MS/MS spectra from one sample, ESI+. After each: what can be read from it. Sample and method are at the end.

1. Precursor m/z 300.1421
58.066 / 15% C3H8N+; 69.071 / 4% C5H9+; 87.045 / 4% C4H7O2+; 89.060 / 100% C4H9O2+; 97.007 / 6%; 105.034 / 5% C7H5O+; 107.071 / 6% C4H11O3+; 133.086 / 87% C6H13O3+; 140.144 / 10% C9H18N+; 149.118 / 13% C7H17O3+; 159.083 / 3%; 164.921 / 14%; 177.112 / 20% C8H17O4+; 195.123 / 4%; 218.139 / 6% C10H20NO4+ loss of C2H3NaO2; 283.176 / 30%; 283.263 / 7%; 300.142 / 47% precursor
What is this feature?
Ion formula probably C12H23NNaO6+. This ion alone may not settle the call. The spectrum may be mixed. Elutes at 57 s. CE 27.5.

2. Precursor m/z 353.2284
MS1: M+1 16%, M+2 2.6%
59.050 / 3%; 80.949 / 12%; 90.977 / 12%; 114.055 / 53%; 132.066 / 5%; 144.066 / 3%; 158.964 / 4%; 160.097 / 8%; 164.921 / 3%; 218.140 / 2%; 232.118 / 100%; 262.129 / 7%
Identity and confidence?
Ion formula probably C15H33N2O7+. This ion alone may not settle the call. Much of the strong signal is not assigned to this ion. Elutes at 58 s. CE 27.5.

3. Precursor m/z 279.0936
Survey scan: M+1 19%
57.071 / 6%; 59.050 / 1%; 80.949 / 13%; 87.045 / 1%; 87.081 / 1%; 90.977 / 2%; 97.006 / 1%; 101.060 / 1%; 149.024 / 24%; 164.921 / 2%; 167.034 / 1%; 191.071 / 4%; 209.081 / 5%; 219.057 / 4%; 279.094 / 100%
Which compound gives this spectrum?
Ion formula probably C18H16OP+. Elutes at 58 s. CE 27.5.

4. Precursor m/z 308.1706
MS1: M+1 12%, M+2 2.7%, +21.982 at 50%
57.034 / 2%; 59.050 / 4% C3H7O+; 70.066 / 3%; 71.086 / 2%; 89.060 / 4%; 97.007 / 3%; 101.060 / 4%; 114.055 / 100% C5H8NO2+; 132.066 / 6% C5H10NO3+; 151.097 / 4%; 160.097 / 7% C7H14NO3+; 164.921 / 8%; 232.118 / 39% C10H18NO5+ loss of C3H8O2
What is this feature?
Likely formula C13H25NO7 ([M+H]+, ion C13H26NO7+). Elutes at 59 s. CE 27.5.

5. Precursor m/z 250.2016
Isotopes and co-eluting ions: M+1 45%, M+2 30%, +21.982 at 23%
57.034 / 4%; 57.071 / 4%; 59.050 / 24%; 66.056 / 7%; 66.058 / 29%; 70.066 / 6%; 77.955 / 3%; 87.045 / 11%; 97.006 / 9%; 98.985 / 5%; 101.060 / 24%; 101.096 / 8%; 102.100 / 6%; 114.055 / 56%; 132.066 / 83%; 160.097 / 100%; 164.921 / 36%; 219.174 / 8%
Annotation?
Small ions: 101.096 C6H13O+. No confident formula. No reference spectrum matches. Elutes at 59 s. CE 27.5.

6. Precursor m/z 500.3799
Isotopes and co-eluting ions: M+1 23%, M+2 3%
50.014 / 9%; 57.034 / 16% C3H5O+; 59.050 / 100% C3H7O+; 78.935 / 11%; 80.949 / 40%; 97.007 / 22%; 101.097 / 31% C6H13O+; 115.017 / 9%; 117.091 / 70% C6H13O2+; 136.830 / 9%; 175.134 / 21% C9H19O3+; 237.113 / 20% C13H17O4+; 240.061 / 11%; 394.800 / 10%; 457.098 / 12%
What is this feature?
[M+NH4]+ of C24H50O9, probably PPG (8), CC(O)COC(C)COC(C)COC(C)COC(C)COC(C)COC(C)COC(C)CO. Class: Organooxygen compounds. Elutes at 59 s. CE 27.5.
Structure candidates for C24H50O9 [M+NH4]+, most likely first: PPG (8), CC(O)COC(C)COC(C)COC(C)COC(C)COC(C)COC(C)COC(C)CO, p=0.85 | other, p=0.15

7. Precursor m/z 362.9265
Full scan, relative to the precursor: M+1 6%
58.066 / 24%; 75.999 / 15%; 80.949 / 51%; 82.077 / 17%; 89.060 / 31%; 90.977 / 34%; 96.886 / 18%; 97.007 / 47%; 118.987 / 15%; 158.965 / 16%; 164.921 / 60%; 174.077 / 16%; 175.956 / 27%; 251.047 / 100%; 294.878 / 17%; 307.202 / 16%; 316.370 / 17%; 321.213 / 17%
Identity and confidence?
Likely salt cluster ion: C5H5O10Na6+. This scan alone may not settle the call. Elutes at 60 s. CE 27.5.

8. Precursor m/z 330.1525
80.948 / 11%; 87.045 / 4% C4H7O2+; 97.008 / 14%; 98.985 / 100%; 114.055 / 23% C5H8NO2+; 129.917 / 4%; 144.066 / 20% C6H10NO3+; 159.042 / 31%; 174.993 / 8%; 176.989 / 5%; 215.084 / 19%; 218.139 / 65% C10H20NO4+; 229.115 / 4%; 275.141 / 12%; 297.866 / 4%; 330.152 / 11% precursor
What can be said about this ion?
Likely formula C13H25NO7 ([M+Na]+, ion C13H25NNaO7+). This ion alone may not settle the call. The spectrum may be mixed. Elutes at 60 s. CE 27.5.

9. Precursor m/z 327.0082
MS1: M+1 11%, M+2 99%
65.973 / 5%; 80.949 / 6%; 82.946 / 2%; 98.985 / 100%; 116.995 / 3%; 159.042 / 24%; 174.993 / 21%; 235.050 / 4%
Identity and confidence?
Ion formula probably C9H19Cl3O4P+. Elutes at 61 s. CE 27.5.

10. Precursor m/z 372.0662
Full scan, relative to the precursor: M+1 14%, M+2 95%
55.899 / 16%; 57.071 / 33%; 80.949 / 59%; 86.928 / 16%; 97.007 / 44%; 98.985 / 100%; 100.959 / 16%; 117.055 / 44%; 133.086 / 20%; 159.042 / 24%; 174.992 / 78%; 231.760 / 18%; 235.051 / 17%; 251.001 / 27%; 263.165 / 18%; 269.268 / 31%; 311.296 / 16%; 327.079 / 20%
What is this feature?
Small ions: 133.086 C6H13O3+, 117.055 C5H9O3+. Possible markers: 133.086 (polyethylene glycol unit). No confident formula. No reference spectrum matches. Elutes at 61 s. CE 27.5.

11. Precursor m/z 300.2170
58.066 / 25%; 66.028 / 9%; 66.030 / 24%; 89.060 / 100%; 97.007 / 11%; 107.071 / 9% C4H11O3+; 109.102 / 7% C8H13+; 127.112 / 5% C8H15O+; 133.086 / 70%; 140.143 / 18%; 149.117 / 11% C7H17O3+; 177.113 / 22%; 189.983 / 9%; 190.986 / 8%; 201.164 / 6% C15H21+ loss of CH9NO4; 263.733 / 5%; 283.176 / 25%; 283.264 / 7%
Which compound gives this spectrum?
Ion formula probably C16H30NO4+. The spectrum may be mixed. Elutes at 61 s. CE 27.5.

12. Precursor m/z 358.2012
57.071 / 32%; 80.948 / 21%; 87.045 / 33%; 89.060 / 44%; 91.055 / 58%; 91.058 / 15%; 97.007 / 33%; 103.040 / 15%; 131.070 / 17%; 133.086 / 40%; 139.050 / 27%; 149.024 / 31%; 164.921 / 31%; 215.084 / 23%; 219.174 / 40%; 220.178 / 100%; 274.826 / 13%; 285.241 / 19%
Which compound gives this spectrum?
Ion formula probably C21H28NO4+. This scan alone may not settle the call. The spectrum may be mixed. Elutes at 61 s. CE 27.5.

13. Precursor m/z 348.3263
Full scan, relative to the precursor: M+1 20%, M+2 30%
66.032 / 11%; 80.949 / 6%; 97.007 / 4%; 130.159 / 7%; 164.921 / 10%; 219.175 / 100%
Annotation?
Small ions: 130.159 C8H20N+. Tentative formulas, best first: C23H42NO+ (38% of fragment height). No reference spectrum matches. Elutes at 62 s. CE 27.5.

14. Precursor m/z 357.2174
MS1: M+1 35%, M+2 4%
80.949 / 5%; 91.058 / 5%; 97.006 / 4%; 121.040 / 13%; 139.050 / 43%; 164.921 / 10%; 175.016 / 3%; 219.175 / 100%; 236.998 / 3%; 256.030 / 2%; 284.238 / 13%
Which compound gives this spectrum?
Small ions: 139.050 C6H7N2O2+. Tentative formulas, best first: C21H29N2O3+ (41% of fragment height). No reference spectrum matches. Elutes at 62 s. CE 27.5.

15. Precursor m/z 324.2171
57.071 / 3%; 58.066 / 8%; 59.050 / 9% C3H7O+; 80.949 / 29%; 82.946 / 4%; 86.061 / 38%; 87.045 / 4%; 97.006 / 5%; 97.009 / 4%; 101.060 / 8% C5H9O2+; 106.087 / 31%; 117.091 / 3%; 138.907 / 5%; 149.024 / 9% C8H5O3+; 219.175 / 100% C15H23O+; 257.025 / 60%; 263.734 / 11%; 278.140 / 3%
Annotation?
Ion formula probably C18H30NO4+. The spectrum may be mixed. Elutes at 62 s. CE 27.5.

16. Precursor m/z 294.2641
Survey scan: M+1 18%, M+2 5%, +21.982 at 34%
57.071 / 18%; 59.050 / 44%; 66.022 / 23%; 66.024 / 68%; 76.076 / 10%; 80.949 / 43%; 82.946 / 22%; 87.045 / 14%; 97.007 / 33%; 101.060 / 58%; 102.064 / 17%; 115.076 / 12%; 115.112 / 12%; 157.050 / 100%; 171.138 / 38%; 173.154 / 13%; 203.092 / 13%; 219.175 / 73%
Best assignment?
Ion formula probably C15H36NO4+. Much of the strong signal is not assigned to this ion. Elutes at 62 s. CE 27.5.

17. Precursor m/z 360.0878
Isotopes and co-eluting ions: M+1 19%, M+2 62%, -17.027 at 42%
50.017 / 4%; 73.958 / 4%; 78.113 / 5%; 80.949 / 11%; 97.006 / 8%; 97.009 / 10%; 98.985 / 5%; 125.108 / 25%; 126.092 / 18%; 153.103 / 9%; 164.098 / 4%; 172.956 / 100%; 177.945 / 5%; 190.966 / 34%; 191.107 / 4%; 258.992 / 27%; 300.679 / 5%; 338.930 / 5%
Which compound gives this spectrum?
Small ions: 153.103 C8H13N2O+, 126.092 C7H12NO+, 125.108 C7H13N2+. Tentative formulas, best first: C15H20Cl2N3O3+ (66% of fragment height); C14H20ClN3O4P+ (66% of fragment height). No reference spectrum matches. Elutes at 63 s. CE 27.5.

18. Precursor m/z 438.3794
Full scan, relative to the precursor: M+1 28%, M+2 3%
57.071 / 5% C4H9+; 65.915 / 57%; 80.949 / 42%; 82.946 / 9%; 87.081 / 4% C5H11O+; 89.060 / 92%; 97.007 / 21%; 107.071 / 13% C4H11O3+; 133.086 / 100%; 149.118 / 6% C7H17O3+; 151.097 / 15% C6H15O4+; 177.113 / 21%; 183.175 / 7% C12H23O+; 188.853 / 5%; 239.149 / 61% C10H23O6+; 305.675 / 5%; 414.839 / 5%
What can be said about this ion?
Likely formula C23H48O6 ([M+NH4]+, ion C23H52NO6+). Class: Organooxygen compounds. Elutes at 64 s. CE 27.5.
Structure candidates for C23H48O6 [M+NH4]+, most likely first: 2-[2-[2-[2-(2-tridecoxyethoxy)ethoxy]ethoxy]ethoxy]ethanol, CCCCCCCCCCCCCOCCOCCOCCOCCOCCO, p=0.13 | CCCCCCCCCCCC(C)OCCOCCOCCOCCOCCO (in silico), p=0.08 | CCCCCCCC(CCCCC)OCCOCCOCCOCCOCCO, p=0.03 | other, p=0.76

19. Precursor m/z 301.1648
55.019 / 17% C3H3O+; 58.066 / 3%; 66.073 / 10%; 73.029 / 10% C3H5O2+; 97.007 / 3%; 113.060 / 100% C6H9O2+; 140.144 / 2%; 164.921 / 3%; 174.953 / 2%; 191.979 / 6%; 301.162 / 3% precursor
Identity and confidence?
Ion formula probably C15H25O6+. The spectrum may be mixed. Elutes at 64 s. CE 27.5.
Structure candidates for C15H24O6 [M+H]+, most likely first: 2-[2-(2-prop-2-enoyloxypropoxy)propoxy]propyl prop-2-enoate, C=CC(=O)OCC(C)OCC(C)OCC(C)OC(=O)C=C, p=0.30 | C=CC(=O)OCC(C)OCC(C)OC(C)COC(=O)C=C, p=0.17 | C=CC(=O)OC(C)COCC(C)OCC(C)OC(=O)C=C, p=0.04 | other, p=0.49

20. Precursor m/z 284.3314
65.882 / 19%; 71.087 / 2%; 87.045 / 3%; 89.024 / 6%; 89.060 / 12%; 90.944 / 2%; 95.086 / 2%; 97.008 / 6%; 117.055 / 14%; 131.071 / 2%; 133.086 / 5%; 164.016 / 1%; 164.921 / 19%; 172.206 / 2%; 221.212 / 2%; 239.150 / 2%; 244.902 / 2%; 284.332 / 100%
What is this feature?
Ion formula probably C19H42N+. The call may need more than this one scan. The spectrum may be mixed. Elutes at 64 s. CE 27.5.

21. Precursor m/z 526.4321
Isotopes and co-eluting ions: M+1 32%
80.948 / 14%; 89.060 / 98%; 97.007 / 20%; 107.987 / 11%; 133.086 / 100%; 149.118 / 17% C7H17O3+; 151.097 / 10% C6H15O4+; 164.921 / 19%; 177.112 / 29%; 184.132 / 10%; 222.880 / 23%; 227.873 / 13%; 239.149 / 13% C10H23O6+; 248.748 / 10%; 327.202 / 19% C14H31O8+; 379.060 / 11%; 405.779 / 13%; 469.004 / 11%
Which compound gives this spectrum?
Likely formula C27H56O8 ([M+NH4]+, ion C27H60NO8+). Elutes at 65 s. CE 27.5.
Structure candidates for C27H56O8 [M+NH4]+, most likely first: CCCCCCCCCCCCCOCCOCCOCCOCCOCCOCCOCCO, p=0.44 | CC(C)CCCCCCCCCCOCCOCCOCCOCCOCCOCCOCCO, p=0.08 | other, p=0.48

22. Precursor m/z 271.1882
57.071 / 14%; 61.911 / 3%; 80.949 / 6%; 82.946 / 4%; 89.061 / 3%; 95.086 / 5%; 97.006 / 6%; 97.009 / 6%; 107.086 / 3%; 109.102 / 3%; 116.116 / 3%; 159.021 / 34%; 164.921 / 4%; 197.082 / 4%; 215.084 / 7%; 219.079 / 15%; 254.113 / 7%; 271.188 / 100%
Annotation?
No confident formula. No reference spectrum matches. The spectrum may be mixed. Elutes at 65 s. CE 27.5.

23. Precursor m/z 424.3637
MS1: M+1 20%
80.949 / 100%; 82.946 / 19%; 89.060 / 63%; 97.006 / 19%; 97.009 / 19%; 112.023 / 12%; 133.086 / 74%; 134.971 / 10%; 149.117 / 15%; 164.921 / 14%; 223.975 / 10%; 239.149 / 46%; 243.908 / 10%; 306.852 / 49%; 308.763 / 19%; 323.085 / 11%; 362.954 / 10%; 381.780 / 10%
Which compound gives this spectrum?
The ion is C22H50NO6+. Much of the strong signal is not assigned to this ion. Elutes at 65 s. CE 27.5.

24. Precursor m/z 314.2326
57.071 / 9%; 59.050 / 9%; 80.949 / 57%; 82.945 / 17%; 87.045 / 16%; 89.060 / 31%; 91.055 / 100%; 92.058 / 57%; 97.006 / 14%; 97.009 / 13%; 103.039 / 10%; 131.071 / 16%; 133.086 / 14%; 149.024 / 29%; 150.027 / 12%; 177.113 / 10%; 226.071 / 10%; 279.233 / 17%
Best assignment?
Ion formula probably C17H32NO4+. The spectrum may be mixed. Elutes at 65 s. CE 27.5.

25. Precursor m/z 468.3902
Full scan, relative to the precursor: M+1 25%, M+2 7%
66.013 / 12%; 80.949 / 25%; 81.051 / 10%; 82.946 / 15%; 89.060 / 100%; 97.006 / 31%; 97.009 / 14%; 133.086 / 99%; 147.995 / 11%; 149.118 / 11% C7H17O3+; 164.921 / 45%; 177.112 / 16%; 222.880 / 21%; 224.876 / 11%; 283.176 / 41% C12H27O7+; 322.054 / 11%; 370.241 / 11%
Best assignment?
Tentatively Hexaethylene glycol monododecyl ether, CCCCCCCCCCCCOCCOCCOCCOCCOCCOCCO or a related isomer (C24H50O7, [M+NH4]+). Class: Organooxygen compounds. Elutes at 67 s. CE 27.5.
Structure candidates for C24H50O7 [M+NH4]+, most likely first: Hexaethylene glycol monododecyl ether, CCCCCCCCCCCCOCCOCCOCCOCCOCCOCCO, p=0.65 | other, p=0.35

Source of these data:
Instrument: Thermo Q Exactive Orbitrap
Method: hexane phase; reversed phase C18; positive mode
Run type: blank
Study: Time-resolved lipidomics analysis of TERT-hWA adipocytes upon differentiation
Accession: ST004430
